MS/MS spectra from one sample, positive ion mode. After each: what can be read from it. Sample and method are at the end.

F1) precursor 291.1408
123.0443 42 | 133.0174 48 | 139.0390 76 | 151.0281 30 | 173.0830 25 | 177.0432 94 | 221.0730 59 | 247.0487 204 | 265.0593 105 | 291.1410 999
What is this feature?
Ion formula probably C11H24NaO7+. Another ion of the same compound would help confirm this. RT = 0.6 min

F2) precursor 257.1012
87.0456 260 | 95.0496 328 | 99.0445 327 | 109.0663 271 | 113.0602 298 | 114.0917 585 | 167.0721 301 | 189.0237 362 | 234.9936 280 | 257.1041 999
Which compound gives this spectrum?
Mass differences fit C6H10O5 to 95.0496. Small ions: 114.0917 C6H12NO+, 113.0602 C6H9O2+, 99.0445 C5H7O2+, 95.0496 C6H7O+. RT = 0.6 min

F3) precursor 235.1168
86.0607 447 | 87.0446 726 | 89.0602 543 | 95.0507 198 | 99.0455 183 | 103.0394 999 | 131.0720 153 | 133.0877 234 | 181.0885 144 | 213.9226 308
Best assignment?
Ion formula probably C10H19O6+. This spectrum alone may not be enough to confirm it. RT = 0.8 min

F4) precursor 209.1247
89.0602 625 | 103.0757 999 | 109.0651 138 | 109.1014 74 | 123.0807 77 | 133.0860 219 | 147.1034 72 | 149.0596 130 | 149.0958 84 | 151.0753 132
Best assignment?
Tentative formulas, best first: C6H17N4O4+, score 0.11. Small ions: 109.1014 C8H13+, 103.0757 C5H11O2+, 89.0602 C4H9O2+. RT = 1.4 min

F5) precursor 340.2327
87.0446 535 = C4H7O2+ | 89.0602 999 = C4H9O2+ | 99.0446 128 = C5H7O2+ | 103.0394 287 = C4H7O3+ | 103.0758 367 = C5H11O2+ | 131.0704 190 = C6H11O3+ | 133.0860 633 | 175.0987 147 = C11H13NO+• | 177.1125 123 = C8H17O4+ | 340.2321 678 = C15H34NO7+ precursor
Identity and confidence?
Likely formula C15H30O7 ([M+NH4]+, ion C15H34NO7+). Confidence 0.89. RT = 2.1 min

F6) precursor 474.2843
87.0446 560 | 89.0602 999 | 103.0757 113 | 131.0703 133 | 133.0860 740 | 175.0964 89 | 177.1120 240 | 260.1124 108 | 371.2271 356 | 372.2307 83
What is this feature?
Small ions: 103.0757 C5H11O2+, 89.0602 C4H9O2+, 87.0446 C4H7O2+. RT = 2.4 min

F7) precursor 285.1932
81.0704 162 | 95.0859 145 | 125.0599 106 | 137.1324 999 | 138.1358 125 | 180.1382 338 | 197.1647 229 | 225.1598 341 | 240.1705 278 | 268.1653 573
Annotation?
Tentative formulas, best first: C13H25N4O3+, score 0.75. Top candidate: [M+H]+ of C13H24N4O3. Assuming C13H25N4O3+: fragment formulas: 268.1653 C13H22N3O3+, 240.1705 C12H22N3O2+, 225.1598 C12H21N2O2+, 197.1647 C11H21N2O+, 180.1382 C11H18NO+, 137.1324 C10H17+, 125.0599 C7H9O2+, 95.0859 C7H11+, 81.0704 C6H9+. RT = 2.7 min

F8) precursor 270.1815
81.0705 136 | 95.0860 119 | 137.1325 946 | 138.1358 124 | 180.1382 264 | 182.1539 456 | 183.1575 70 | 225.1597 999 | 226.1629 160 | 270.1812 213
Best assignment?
Tentative formulas, best first: C13H24N3O3+, score 0.29. Mass differences fit CH3NO to 225.1597. Small ions: 137.1325 C10H17+, 95.0860 C7H11+, 81.0705 C6H9+. RT = 2.8 min

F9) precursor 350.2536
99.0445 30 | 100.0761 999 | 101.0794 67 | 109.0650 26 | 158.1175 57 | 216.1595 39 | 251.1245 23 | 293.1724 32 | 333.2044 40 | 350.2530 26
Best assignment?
Tentative formulas, best first: C17H36NO6+, score 0.55. Small ions: 100.0761 C5H10NO+. RT = 3.0 min

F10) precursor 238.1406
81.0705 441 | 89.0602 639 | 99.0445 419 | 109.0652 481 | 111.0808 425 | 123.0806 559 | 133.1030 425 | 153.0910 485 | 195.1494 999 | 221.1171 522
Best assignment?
Small ions: 111.0808 C7H11O+, 99.0445 C5H7O2+, 89.0602 C4H9O2+, 81.0705 C6H9+. RT = 3.1 min

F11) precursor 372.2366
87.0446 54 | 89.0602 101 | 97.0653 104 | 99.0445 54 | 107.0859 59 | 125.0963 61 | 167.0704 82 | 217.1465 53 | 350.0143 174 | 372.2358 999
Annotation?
Small ions: 107.0859 C8H11+, 99.0445 C5H7O2+, 97.0653 C6H9O+, 89.0602 C4H9O2+, 87.0446 C4H7O2+. RT = 3.1 min

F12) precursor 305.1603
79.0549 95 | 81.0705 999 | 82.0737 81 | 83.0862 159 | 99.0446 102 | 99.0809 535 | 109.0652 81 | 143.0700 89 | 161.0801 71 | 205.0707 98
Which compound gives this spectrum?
Tentative formulas, best first: C14H25O7+, score 0.50. Small ions: 109.0652 C7H9O+, 99.0809 C6H11O+, 99.0446 C5H7O2+, 83.0862 C6H11+, 81.0705 C6H9+, 79.0549 C6H7+. RT = 3.1 min

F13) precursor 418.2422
87.0446 750 = C4H7O2+ | 89.0603 999 = C4H9O2+ | 100.0762 166 | 121.0651 214 = C8H9O+ | 133.0860 613 | 163.0753 701 = C10H11O2+ | 167.0701 162 = C9H11O3+ | 177.1126 167 = C8H17O4+ | 207.1015 317 = C12H15O3+ | 401.2187 307 = C20H33O8+ (NH3 lost)
What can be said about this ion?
Likely formula C20H32O8 ([M+NH4]+, ion C20H36NO8+). Confidence 0.90. RT = 3.1 min

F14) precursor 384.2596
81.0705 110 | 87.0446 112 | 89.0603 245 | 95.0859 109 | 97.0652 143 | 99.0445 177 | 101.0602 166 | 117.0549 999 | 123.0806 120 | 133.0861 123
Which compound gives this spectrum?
Tentative formulas, best first: C17H38NO8+, score 0.36. Small ions: 117.0549 C5H9O3+, 101.0602 C5H9O2+, 99.0445 C5H7O2+, 97.0652 C6H9O+, 95.0859 C7H11+, 89.0603 C4H9O2+, 87.0446 C4H7O2+, 81.0705 C6H9+. RT = 3.1 min

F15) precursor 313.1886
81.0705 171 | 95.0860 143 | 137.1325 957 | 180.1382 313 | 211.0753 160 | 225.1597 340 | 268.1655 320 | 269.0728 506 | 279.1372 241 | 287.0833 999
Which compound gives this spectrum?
Small ions: 137.1325 C10H17+, 95.0860 C7H11+, 81.0705 C6H9+. RT = 3.1 min

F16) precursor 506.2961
87.0446 415 = C4H7O2+ | 89.0602 999 = C4H9O2+ | 107.0859 131 = C8H11+ | 121.0650 161 = C8H9O+ | 133.0860 623 | 163.0753 879 = C10H11O2+ | 177.1123 166 = C8H17O4+ | 207.1015 463 = C12H15O3+ | 251.1274 166 = C14H19O4+ | 489.2697 277 = C24H41O10+ (NH3 lost)
Annotation?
[M+NH4]+ of C24H40O10; a weak lead is CC(=O)c1ccc(OCCOCCOCCOCCOCCOCCOCCOCCO)cc1 or something close to it. Confidence 0.51. RT = 3.2 min.
Candidates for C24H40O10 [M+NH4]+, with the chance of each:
- CC(=O)c1ccc(OCCOCCOCCOCCOCCOCCOCCOCCO)cc1, p=31%
- not listed, p=69%

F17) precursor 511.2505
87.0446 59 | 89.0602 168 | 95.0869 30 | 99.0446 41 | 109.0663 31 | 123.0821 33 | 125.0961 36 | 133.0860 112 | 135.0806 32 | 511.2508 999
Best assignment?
Small ions: 99.0446 C5H7O2+, 89.0602 C4H9O2+, 87.0446 C4H7O2+. RT = 3.2 min

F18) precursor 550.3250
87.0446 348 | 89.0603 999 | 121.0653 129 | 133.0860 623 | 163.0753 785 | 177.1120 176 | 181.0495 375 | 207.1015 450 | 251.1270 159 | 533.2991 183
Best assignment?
Mass differences fit NH3 to 533.2991. Small ions: 121.0653 C8H9O+, 89.0603 C4H9O2+, 87.0446 C4H7O2+. RT = 3.3 min

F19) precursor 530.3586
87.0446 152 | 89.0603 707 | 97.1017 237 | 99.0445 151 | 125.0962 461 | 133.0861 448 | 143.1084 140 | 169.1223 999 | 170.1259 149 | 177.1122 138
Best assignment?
Small ions: 99.0445 C5H7O2+, 97.1017 C7H13+, 89.0603 C4H9O2+, 87.0446 C4H7O2+. RT = 3.3 min

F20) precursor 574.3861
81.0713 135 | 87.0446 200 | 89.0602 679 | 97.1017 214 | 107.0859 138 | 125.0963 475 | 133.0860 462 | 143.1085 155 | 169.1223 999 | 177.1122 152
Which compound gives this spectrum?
Small ions: 107.0859 C8H11+, 97.1017 C7H13+, 89.0602 C4H9O2+, 87.0446 C4H7O2+. RT = 3.4 min

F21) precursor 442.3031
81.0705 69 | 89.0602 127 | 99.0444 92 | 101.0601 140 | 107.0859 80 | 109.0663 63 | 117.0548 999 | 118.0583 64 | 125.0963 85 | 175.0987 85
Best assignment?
Small ions: 117.0548 C5H9O3+, 107.0859 C8H11+, 101.0601 C5H9O2+, 99.0444 C5H7O2+, 89.0602 C4H9O2+, 81.0705 C6H9+. RT = 3.4 min

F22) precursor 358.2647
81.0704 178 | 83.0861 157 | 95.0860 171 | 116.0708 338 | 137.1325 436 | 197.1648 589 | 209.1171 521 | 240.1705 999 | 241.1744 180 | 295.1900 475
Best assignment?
Small ions: 137.1325 C10H17+, 116.0708 C5H10NO2+, 95.0860 C7H11+, 83.0861 C6H11+, 81.0704 C6H9+. RT = 3.4 min

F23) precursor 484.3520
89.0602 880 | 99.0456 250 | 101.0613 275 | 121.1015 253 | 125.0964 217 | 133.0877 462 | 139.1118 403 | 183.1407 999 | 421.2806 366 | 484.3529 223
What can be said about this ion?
Small ions: 121.1015 C9H13+, 89.0602 C4H9O2+. RT = 3.5 min

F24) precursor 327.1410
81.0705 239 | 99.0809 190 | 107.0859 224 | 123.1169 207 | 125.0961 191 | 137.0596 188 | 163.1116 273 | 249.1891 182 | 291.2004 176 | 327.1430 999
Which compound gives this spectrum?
Tentative formulas, best first: C14H24NaO7+, score 0.13. Small ions: 123.1169 C9H15+, 107.0859 C8H11+, 99.0809 C6H11O+, 81.0705 C6H9+. RT = 3.6 min

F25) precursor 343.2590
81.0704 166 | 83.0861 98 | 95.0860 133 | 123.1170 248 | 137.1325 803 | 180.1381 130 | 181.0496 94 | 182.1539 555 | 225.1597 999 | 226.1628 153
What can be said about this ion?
Tentative formulas, best first: C18H35N2O4+, score 0.58. Top candidate: [M+H]+ of C18H34N2O4. Assuming C18H35N2O4+: main product ions: 225.1597 C12H21N2O2+, 182.1539 C11H20NO+, 181.0496 C9H9O4+, 180.1381 C11H18NO+, 137.1325 C10H17+, 123.1170 C9H15+, 95.0860 C7H11+, 83.0861 C6H11+, 81.0704 C6H9+. RT = 3.6 min

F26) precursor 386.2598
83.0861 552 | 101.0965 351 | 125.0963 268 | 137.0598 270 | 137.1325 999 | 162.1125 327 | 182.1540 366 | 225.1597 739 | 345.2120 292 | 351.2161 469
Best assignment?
Small ions: 137.1325 C10H17+, 101.0965 C6H13O+, 83.0861 C6H11+. RT = 3.7 min

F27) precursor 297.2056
81.0705 105 = C6H9+ | 83.0861 99 = C6H11+ | 95.0860 98 = C7H11+ | 111.0808 143 = C7H11O+ | 123.1170 99 = C9H15+ | 125.0962 999 | 126.0995 109 | 133.0649 97 = C9H9O+ | 137.0979 96 | 139.0753 200 = C8H11O2+
Annotation?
Ion formula probably C17H29O4+. Confidence 0.81. RT = 3.8 min

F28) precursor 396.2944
81.0713 546 | 89.0602 427 = C4H9O2+ | 95.0859 450 = C7H11+ | 99.0446 378 = C5H7O2+ | 99.0808 507 = C6H11O+ | 107.0859 380 = C8H11+ | 137.1325 739 = C10H17+ | 157.1223 999 = C9H17O2+ | 209.1205 516 | 279.1705 493
What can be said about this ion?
Ion formula probably C19H42NO7+. This scan alone may not settle the call. Confidence 0.58. RT = 3.9 min

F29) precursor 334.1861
83.0861 999 = C6H11+ | 84.0894 76 | 90.0191 106 = C2H4NO3+ | 95.0859 27 | 101.0965 343 = C6H13O+ | 102.0998 28 | 137.0597 31 | 145.0860 29 | 167.0701 34 | 234.0973 34
Which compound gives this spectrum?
Ion formula probably C15H28NO7+. Confidence 0.81. RT = 3.9 min

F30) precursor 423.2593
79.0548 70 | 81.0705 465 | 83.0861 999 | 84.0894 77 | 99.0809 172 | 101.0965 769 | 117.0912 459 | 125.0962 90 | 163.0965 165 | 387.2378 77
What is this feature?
Tentative formulas, best first: C20H39O9+, score 0.81. Top candidate: [M+H]+ of C20H38O9. Assuming C20H39O9+: fragments: 387.2378 C20H35O7+, 163.0965 C7H15O4+, 117.0912 C6H13O2+, 101.0965 C6H13O+, 99.0809 C6H11O+, 83.0861 C6H11+, 81.0705 C6H9+, 79.0548 C6H7+. RT = 3.9 min

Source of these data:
Source given for the study: environmental samples
MS platform: Q Exactive
Preparation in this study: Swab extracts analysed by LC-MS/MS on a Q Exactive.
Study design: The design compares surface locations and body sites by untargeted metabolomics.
Sample: material: car surface swab; area: back
Project: MS Human habitat Group 3
Accession: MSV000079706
